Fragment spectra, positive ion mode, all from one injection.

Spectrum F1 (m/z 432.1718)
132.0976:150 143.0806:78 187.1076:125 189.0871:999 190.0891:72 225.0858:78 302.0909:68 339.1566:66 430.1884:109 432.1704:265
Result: Small ions: 143.0806 C6H11N2O2+. Observed at 0.5 min.

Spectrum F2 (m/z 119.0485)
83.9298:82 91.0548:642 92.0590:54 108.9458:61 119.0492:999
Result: Composition C8H7O+; not identified further. This scan alone may not settle the call. Estimated probability 0.93. Observed at 0.6 min.
Fragment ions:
119.0492: C8H7O+ precursor
91.0548: C7H7+ (CO lost)
Possible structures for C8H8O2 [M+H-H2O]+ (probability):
Phenylacetic acid, O=C(O)Cc1ccccc1: 0.41
none of these: 0.59

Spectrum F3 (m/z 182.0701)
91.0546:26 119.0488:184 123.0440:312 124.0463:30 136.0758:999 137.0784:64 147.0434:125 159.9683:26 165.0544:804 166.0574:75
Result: Small ions: 136.0758 C8H10NO+, 123.0440 C7H7O2+. Often a marker: 136.0758 (tyrosine immonium); isomers are possible. Observed at 0.5 min.

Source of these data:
Species: Homo sapiens
Instrument: maXis
Study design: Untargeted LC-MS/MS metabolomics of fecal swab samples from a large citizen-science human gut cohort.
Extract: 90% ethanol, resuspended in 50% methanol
Clinical group: unhealthy (not otherwise specified)
Material: feces
Data set: AmericanGut3K dataset
MassIVE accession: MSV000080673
